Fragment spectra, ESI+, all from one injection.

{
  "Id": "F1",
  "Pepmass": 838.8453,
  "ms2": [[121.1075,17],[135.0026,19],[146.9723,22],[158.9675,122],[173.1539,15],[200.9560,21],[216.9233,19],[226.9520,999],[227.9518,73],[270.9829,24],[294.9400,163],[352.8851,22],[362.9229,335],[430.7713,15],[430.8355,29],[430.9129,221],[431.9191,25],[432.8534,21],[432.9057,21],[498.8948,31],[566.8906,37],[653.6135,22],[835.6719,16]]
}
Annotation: Likely salt cluster ion: C12H8O20F6Na11+. Elutes at 10.6 min.

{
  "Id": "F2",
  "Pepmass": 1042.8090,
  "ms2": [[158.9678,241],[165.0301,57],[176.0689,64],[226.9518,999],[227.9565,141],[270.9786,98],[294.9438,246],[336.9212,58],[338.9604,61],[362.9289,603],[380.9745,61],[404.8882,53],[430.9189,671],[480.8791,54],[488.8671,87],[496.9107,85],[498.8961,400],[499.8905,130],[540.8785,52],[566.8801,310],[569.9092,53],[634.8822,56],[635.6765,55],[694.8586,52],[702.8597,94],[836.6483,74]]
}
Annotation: Likely salt cluster ion: C15H11O26F6Na14+. Elutes at 10.6 min.

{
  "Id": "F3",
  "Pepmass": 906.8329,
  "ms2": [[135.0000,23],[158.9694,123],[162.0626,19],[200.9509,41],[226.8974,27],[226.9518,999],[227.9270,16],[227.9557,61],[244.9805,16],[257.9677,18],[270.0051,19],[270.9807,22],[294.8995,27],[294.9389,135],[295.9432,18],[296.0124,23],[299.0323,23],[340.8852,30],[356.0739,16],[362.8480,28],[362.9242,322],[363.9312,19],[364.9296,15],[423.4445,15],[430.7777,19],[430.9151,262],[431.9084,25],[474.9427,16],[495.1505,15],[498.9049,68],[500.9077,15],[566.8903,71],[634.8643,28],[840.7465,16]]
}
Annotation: Likely salt cluster ion: C13H9O22F6Na12+. A better scan would help confirm this. Elutes at 10.9 min.

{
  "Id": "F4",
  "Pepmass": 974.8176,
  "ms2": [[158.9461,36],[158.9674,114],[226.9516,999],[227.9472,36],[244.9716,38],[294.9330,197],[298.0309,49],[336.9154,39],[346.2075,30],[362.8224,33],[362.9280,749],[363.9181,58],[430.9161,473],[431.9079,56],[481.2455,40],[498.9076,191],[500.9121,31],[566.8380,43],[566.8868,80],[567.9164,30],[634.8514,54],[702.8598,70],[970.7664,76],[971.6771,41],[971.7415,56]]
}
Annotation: Likely salt cluster ion: C14H14O28Na15+. Elutes at 11.0 min.

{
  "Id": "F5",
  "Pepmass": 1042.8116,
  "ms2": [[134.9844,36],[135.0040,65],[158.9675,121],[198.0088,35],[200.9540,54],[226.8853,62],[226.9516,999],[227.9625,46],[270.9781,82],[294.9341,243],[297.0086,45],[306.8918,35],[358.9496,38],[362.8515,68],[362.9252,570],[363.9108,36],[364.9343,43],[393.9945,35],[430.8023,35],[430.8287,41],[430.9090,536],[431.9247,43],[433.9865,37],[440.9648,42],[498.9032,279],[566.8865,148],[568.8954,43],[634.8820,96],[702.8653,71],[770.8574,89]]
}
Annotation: Likely salt cluster ion: C15H13O28F3Na15+. Elutes at 11.1 min.

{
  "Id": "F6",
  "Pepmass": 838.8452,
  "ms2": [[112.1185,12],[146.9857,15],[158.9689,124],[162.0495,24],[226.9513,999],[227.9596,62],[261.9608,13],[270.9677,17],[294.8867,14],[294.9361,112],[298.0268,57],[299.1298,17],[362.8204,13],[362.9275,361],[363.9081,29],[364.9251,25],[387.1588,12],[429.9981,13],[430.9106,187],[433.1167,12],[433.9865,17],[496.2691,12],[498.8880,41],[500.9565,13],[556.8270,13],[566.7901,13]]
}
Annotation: Likely salt cluster ion: C12H8O20F6Na11+. Elutes at 11.1 min.

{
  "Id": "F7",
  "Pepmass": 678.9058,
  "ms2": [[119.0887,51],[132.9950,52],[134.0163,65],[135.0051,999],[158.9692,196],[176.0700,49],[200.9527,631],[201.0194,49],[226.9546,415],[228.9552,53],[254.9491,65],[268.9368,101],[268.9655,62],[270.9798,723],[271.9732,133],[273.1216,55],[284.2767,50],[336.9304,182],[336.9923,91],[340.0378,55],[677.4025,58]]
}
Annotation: Likely inorganic or metal-containing ion. Elutes at 11.2 min.

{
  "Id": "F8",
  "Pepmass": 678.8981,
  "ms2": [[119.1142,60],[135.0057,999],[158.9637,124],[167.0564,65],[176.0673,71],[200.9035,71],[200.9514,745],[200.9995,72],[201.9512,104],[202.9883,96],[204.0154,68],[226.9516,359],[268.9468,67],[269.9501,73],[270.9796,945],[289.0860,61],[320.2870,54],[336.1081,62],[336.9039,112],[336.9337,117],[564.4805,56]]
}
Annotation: Likely inorganic or metal-containing ion. A better scan would help confirm this. Elutes at 11.4 min.

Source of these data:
Source given for the study: animalia
Acquired on: maXis
Preparation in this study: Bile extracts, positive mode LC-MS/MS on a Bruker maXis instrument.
Material: bile
Method: positive mode LC-MS/MS, maXis
Data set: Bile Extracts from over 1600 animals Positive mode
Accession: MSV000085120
